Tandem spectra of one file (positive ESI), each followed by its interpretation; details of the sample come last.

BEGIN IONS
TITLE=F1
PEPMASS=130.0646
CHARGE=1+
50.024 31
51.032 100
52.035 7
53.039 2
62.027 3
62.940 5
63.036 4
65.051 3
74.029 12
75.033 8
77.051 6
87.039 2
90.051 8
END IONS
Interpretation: Composition C9H8N+; not identified further. This scan alone may not settle the call. Some main peaks are unassigned, so the spectrum may be mixed. RT 85 s.

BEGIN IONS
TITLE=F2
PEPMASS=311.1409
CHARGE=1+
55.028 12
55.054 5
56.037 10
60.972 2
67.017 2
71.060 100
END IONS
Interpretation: Small ions: 71.060 C3H7N2+, 55.054 C4H7+, 55.028 C2H3N2+. RT 79 s.

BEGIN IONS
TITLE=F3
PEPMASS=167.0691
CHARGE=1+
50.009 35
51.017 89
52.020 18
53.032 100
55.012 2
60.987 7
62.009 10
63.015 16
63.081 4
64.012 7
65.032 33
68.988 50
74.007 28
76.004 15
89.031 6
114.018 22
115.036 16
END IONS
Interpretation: Composition C9H11O3+; not identified further. This scan alone may not settle the call. Some main peaks are unassigned, so the spectrum may be mixed. RT 81 s.

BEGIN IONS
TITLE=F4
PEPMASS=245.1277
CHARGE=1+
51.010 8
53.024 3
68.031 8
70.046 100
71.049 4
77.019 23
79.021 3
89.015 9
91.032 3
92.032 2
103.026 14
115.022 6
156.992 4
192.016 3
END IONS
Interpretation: Ion formula probably C14H17N2O2+. This scan alone may not settle the call. Some main peaks are unassigned, so the spectrum may be mixed. RT 77 s.

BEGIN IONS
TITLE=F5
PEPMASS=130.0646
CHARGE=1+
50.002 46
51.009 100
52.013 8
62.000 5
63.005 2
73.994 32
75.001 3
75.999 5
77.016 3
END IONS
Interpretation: Likely Quinoline, c1ccc2ncccc2c1 (C9H7N, [M+H]+). Estimated probability 0.74. RT 77 s.
Ranked candidates for C9H7N [M+H]+: Quinoline, c1ccc2ncccc2c1: 0.74; Isoquinoline, c1ccc2cnccc2c1: 0.06; something else: 0.20
Peak assignments: 50.002 C3N+ (C6H8 lost)

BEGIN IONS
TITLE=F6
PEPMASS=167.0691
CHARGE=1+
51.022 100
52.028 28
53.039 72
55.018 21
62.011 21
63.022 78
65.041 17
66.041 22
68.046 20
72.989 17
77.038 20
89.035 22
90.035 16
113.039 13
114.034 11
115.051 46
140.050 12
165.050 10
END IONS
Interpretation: Ion C9H11O3+, likely [M+H]+ of C9H10O3; structure open. Estimated probability 0.89. RT 83 s.
Ranked candidates for C9H10O3 [M+H]+: 4-Methoxybenzyl formate, COc1ccc(COC=O)cc1: 0.36; 3,5-Dimethoxybenzaldehyde, COc1cc(C=O)cc(OC)c1: 0.14; prop-2-ynyl 3-prop-2-ynoxypropanoate, C#CCOCCC(=O)OCC#C: 0.06; something else: 0.44
Peak assignments: 51.022 C4H3+; 53.039 C4H5+; 55.018 C3H3O+; 63.022 C5H3+; 77.038 C6H5+ (C3H6O3 lost); 113.039 C9H5+ (3 H2O lost)

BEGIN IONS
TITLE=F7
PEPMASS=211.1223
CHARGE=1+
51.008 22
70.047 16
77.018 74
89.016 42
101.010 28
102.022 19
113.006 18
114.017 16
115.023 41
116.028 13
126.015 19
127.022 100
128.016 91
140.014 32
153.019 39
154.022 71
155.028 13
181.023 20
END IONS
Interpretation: Composition C14H15N2+; not identified further. This scan alone may not settle the call. Some main peaks are unassigned, so the spectrum may be mixed. RT 80 s.

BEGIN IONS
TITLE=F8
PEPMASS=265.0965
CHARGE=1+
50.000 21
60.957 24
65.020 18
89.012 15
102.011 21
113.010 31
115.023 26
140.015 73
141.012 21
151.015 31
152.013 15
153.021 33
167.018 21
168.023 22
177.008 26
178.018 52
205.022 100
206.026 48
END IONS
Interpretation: Ion formula probably C16H13N2O2+. This scan alone may not settle the call. Some main peaks are unassigned, so the spectrum may be mixed. RT 77 s.

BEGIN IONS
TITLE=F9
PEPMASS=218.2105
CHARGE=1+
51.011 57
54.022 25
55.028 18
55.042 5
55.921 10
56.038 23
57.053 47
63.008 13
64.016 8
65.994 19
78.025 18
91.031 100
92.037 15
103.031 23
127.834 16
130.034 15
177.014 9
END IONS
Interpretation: Ion formula probably C12H28NO2+. This scan alone may not settle the call. Some main peaks are unassigned, so the spectrum may be mixed. RT 80 s.

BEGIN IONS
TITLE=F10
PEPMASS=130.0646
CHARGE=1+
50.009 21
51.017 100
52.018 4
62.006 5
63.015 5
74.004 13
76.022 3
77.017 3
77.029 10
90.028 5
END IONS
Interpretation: Ion formula probably C9H8N+. Some main peaks are unassigned, so the spectrum may be mixed. RT 84 s.

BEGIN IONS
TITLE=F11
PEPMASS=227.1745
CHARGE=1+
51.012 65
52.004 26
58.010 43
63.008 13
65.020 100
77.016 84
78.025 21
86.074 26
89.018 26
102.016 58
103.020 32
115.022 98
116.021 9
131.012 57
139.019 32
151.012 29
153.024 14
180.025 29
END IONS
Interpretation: Ion formula probably C12H23N2O2+. This scan alone may not settle the call. Some main peaks are unassigned, so the spectrum may be mixed. RT 87 s.

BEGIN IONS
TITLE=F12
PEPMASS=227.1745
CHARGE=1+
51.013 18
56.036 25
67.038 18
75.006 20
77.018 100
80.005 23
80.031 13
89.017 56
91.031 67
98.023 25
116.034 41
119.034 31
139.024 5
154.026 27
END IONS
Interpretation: Ion formula probably C12H23N2O2+. This scan alone may not settle the call. Some main peaks are unassigned, so the spectrum may be mixed. RT 86 s.

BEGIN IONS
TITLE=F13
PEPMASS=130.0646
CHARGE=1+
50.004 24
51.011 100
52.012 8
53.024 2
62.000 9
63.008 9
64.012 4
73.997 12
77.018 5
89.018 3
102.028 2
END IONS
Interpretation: Likely Quinoline, c1ccc2ncccc2c1 (C9H7N, [M+H]+). Estimated probability 0.74. RT 73 s.
Ranked candidates for C9H7N [M+H]+: Quinoline, c1ccc2ncccc2c1: 0.74; Isoquinoline, c1ccc2cnccc2c1: 0.06; something else: 0.20
Peak assignments: 50.004 C3N+ (C6H8 lost)

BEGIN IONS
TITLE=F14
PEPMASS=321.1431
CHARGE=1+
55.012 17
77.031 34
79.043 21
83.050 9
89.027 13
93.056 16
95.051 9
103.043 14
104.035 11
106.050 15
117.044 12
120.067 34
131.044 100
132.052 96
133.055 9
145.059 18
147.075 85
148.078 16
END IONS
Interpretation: Ion C16H21N2O5+, likely [M+H]+ of C16H20N2O5; structure open. This scan alone may not settle the call. Estimated probability 0.75. RT 71 s.
Peak assignments: 83.050 C5H7O+; 104.035 C3H6NO3+; 106.050 C3H8NO3+; 117.044 C7H5N2+; 131.044 C4H7N2O3+; 145.059 C5H9N2O3+; 147.075 C5H11N2O3+

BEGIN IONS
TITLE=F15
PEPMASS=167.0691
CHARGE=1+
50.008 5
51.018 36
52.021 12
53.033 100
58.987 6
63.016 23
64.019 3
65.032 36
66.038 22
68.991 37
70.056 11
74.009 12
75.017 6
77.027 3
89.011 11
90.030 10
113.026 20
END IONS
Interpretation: Composition C9H11O3+; not identified further. This scan alone may not settle the call. Some main peaks are unassigned, so the spectrum may be mixed. RT 81 s.

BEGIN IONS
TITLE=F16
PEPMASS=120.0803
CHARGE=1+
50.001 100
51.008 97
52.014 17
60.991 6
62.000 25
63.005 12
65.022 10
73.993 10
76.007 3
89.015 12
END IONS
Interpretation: Composition C8H10N+; not identified further. This scan alone may not settle the call. Some main peaks are unassigned, so the spectrum may be mixed. RT 76 s.

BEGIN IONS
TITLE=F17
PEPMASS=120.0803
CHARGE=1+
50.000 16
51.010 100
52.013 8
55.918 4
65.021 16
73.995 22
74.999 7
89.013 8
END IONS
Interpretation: Composition C8H10N+; not identified further. This scan alone may not settle the call. Estimated probability 0.95. RT 72 s.

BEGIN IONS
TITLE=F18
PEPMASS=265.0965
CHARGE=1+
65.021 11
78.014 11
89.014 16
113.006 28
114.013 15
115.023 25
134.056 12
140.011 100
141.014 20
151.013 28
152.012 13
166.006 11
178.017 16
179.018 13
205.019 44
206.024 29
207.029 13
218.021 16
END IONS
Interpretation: Composition C16H13N2O2+; not identified further. This scan alone may not settle the call. Some main peaks are unassigned, so the spectrum may be mixed. RT 76 s.

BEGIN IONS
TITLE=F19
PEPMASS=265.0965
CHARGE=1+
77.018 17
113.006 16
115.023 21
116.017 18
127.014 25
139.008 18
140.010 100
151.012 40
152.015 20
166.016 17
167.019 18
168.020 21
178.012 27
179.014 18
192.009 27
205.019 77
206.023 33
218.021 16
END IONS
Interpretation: Composition C16H13N2O2+; not identified further. This scan alone may not settle the call. Some main peaks are unassigned, so the spectrum may be mixed. RT 76 s.

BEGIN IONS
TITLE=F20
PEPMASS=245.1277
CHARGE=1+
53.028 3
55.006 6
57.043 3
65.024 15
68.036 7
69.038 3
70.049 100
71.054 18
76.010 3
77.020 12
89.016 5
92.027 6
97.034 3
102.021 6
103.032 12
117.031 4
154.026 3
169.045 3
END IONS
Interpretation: Ion formula probably C14H17N2O2+. This scan alone may not settle the call. Some main peaks are unassigned, so the spectrum may be mixed. RT 78 s.

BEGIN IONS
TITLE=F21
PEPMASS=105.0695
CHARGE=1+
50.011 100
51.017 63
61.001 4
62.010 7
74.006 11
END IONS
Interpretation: Composition C8H9+; not identified further. Some main peaks are unassigned, so the spectrum may be mixed. RT 86 s.

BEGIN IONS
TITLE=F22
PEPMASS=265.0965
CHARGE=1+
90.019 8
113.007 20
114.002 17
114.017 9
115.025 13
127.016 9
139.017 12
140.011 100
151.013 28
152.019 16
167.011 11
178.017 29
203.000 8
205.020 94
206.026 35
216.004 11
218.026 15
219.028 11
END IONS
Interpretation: Ion formula probably C16H13N2O2+. This scan alone may not settle the call. Some main peaks are unassigned, so the spectrum may be mixed. RT 76 s.

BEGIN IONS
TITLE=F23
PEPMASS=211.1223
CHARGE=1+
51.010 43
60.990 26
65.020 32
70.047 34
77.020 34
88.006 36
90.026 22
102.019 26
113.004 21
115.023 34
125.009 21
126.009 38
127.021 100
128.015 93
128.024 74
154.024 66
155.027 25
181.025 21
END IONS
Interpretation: Composition C14H15N2+; not identified further. This scan alone may not settle the call. Some main peaks are unassigned, so the spectrum may be mixed. RT 80 s.

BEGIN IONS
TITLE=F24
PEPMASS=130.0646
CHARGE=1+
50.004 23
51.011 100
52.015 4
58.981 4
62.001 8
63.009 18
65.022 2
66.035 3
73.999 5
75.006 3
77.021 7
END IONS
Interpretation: [M+H]+ of C9H7N; best candidate, uncertain: Quinoline, c1ccc2ncccc2c1. Estimated probability 0.58. RT 78 s.
Ranked candidates for C9H7N [M+H]+: Quinoline, c1ccc2ncccc2c1: 0.58; something else: 0.42
Peak assignments: 62.001 C4N+ (C5H8 lost)

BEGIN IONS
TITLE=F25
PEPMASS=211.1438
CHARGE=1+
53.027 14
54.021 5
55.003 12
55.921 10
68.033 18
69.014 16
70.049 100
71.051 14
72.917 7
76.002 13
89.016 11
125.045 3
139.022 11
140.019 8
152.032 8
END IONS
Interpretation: Ion formula probably C11H19N2O2+. Some main peaks are unassigned, so the spectrum may be mixed. RT 73 s.

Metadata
Organism: Antarctic bacteria
Instrument: Agilent QTOF
Preparation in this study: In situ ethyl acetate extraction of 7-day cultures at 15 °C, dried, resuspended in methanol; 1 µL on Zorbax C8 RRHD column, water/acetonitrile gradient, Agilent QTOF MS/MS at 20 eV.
Medium: IMA
Treatment: lipopolysaccharide (LPS)
Study: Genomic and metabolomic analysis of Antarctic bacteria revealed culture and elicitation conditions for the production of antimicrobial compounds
Tags: Metabolome, Antarctic, Bacteria
MassIVE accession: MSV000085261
